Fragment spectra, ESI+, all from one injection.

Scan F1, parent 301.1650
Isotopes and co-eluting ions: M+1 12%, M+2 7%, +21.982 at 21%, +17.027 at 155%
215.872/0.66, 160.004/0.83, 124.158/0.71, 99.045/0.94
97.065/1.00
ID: Tentative composition C15H25O6+. This ion alone may not settle the call. Eluted at 3.8 min. CE 30.

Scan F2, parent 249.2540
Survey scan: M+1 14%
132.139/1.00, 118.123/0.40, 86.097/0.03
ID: By mass alone: 132.139 C7H18NO+, 118.123 C6H16NO+. Eluted at 3.8 min. CE 30.

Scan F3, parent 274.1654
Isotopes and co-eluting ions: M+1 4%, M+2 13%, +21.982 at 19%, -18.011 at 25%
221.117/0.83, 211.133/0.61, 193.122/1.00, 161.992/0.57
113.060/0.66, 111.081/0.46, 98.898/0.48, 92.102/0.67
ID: Composition C13H24NO5+; not identified further. A better scan would help confirm this. Eluted at 3.8 min. CE 30.

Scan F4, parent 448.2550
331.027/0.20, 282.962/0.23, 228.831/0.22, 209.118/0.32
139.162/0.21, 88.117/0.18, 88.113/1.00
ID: Candidate ion formulas, none certain: C21H38NO9+, score 0.25. By mass alone: 88.113 C5H14N+. The spectrum may be mixed. Eluted at 3.8 min. CE 30.

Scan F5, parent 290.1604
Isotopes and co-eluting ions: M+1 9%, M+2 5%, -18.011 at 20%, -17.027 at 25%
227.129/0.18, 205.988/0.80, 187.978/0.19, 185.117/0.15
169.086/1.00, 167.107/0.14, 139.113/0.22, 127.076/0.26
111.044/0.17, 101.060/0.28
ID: Tentative composition C13H24NO6+. The call may need more than this one scan. Eluted at 3.8 min. CE 30.
Annotated peaks: 101.060 C5H9O2+; 111.044 C6H7O2+; 127.076 C7H11O2+; 139.113 C9H15O+; 167.107 C10H15O2+; 169.086 C9H13O3+; 227.129 C12H19O4+ (CH5NO2 lost)

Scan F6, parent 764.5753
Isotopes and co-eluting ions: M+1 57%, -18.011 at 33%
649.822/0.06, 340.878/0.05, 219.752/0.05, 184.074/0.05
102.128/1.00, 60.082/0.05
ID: By mass alone: 102.128 C6H16N+, 60.082 C3H10N+. Eluted at 3.8 min. CE 30.

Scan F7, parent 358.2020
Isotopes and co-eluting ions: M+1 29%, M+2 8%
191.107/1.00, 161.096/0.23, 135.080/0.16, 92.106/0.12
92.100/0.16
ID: [M+NH4]+ of C21H24O4, probably Bisphenol A diglycidyl ether, CC(C)(c1ccc(OCC2CO2)cc1)c1ccc(OCC2CO2)cc1. Class: Benzene and substituted derivatives. Eluted at 3.9 min. CE 30.
Candidates for C21H24O4 [M+NH4]+, with the chance of each: Bisphenol A diglycidyl ether, CC(C)(c1ccc(OCC2CO2)cc1)c1ccc(OCC2CO2)cc1 (0.88); none of these (0.12)
Annotated peaks: 135.080 C9H11O+; 161.096 C11H13O+; 191.107 C12H15O2+ from *C(C)(C)c1ccc(OCC2CO2)cc1

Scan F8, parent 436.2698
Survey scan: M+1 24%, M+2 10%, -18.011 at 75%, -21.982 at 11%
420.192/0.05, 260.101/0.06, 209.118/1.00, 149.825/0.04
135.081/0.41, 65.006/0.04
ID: Tentative composition C24H38NO6+. Eluted at 3.9 min. CE 30.
Annotated peaks: 135.081 C9H11O+; 209.118 C12H17O3+

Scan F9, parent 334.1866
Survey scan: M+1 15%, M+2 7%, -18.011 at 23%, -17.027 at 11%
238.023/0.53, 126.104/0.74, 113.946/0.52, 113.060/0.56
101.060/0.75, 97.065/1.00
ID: Ion C15H28NO7+, likely [M+NH4]+ of C15H24O7; structure open. A better scan would help confirm this. Eluted at 3.9 min. CE 30.
Annotated peaks: 97.065 C6H9O+; 101.060 C5H9O2+; 113.060 C6H9O2+

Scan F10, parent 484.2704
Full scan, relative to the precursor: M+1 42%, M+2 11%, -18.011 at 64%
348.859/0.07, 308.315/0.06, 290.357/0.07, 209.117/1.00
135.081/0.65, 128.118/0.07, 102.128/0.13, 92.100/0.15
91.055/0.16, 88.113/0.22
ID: Tentative composition C28H38NO6+. This ion alone may not settle the call. Eluted at 3.9 min. CE 30.
Annotated peaks: 88.113 C5H14N+; 91.055 C7H7+; 102.128 C6H16N+; 135.081 C9H11O+; 209.117 C12H17O3+

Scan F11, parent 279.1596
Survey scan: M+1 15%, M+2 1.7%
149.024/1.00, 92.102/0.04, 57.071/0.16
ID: Tentatively Dibutyl phthalate, CCCCOC(=O)c1ccccc1C(=O)OCCCC or a related isomer (C16H22O4, [M+H]+). Eluted at 3.9 min. CE 30.
Candidates for C16H22O4 [M+H]+, with the chance of each: Dibutyl phthalate, CCCCOC(=O)c1ccccc1C(=O)OCCCC (0.51); Diisobutyl phthalate, CC(C)COC(=O)c1ccccc1C(=O)OCC(C)C (0.08); none of these (0.41)
Annotated peaks: 57.071 C4H9+; 149.024 C8H5O3+

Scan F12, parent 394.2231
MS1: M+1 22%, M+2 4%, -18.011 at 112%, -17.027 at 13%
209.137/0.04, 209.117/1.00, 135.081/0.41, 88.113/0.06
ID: [M+NH4]+ of C21H28O6, probably Bisphenol A bis(2,3-dihydroxypropyl) ether, CC(C)(c1ccc(OCC(O)CO)cc1)c1ccc(OCC(O)CO)cc1. Class: Benzene and substituted derivatives. Eluted at 3.9 min. CE 30.
Candidates for C21H28O6 [M+NH4]+, with the chance of each: Bisphenol A bis(2,3-dihydroxypropyl) ether, CC(C)(c1ccc(OCC(O)CO)cc1)c1ccc(OCC(O)CO)cc1 (0.85); none of these (0.15)
Annotated peaks: 135.081 C9H11O+; 209.117 C12H17O3+ from *C(C)(C)c1ccc(OCC(O)CO)cc1

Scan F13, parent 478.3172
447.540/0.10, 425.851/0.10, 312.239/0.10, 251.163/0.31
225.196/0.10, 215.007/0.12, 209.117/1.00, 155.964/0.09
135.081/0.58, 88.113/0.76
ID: Tentative composition C27H44NO6+. The call may need more than this one scan. The spectrum may be mixed. Eluted at 3.9 min. CE 30.

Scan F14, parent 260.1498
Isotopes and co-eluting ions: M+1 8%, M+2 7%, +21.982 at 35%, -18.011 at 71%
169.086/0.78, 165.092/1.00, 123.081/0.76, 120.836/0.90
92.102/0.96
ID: Tentative composition C12H22NO5+. Eluted at 3.9 min. CE 30.

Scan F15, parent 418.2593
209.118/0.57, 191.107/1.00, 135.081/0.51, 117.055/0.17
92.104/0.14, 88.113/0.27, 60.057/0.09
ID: Composition C24H36NO5+; not identified further. Class: Benzene and substituted derivatives. The spectrum may be mixed. Eluted at 3.9 min. CE 30.
Annotated peaks: 117.055 C5H9O3+; 135.081 C9H11O+; 209.118 C12H17O3+

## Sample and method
Organism: Homo sapiens
MS platform: Thermo Q Exactive Orbitrap
Method: positive ion mode, C18 reversed phase
Extract: methanol
Strain: A375
Material: melanoma cells
Run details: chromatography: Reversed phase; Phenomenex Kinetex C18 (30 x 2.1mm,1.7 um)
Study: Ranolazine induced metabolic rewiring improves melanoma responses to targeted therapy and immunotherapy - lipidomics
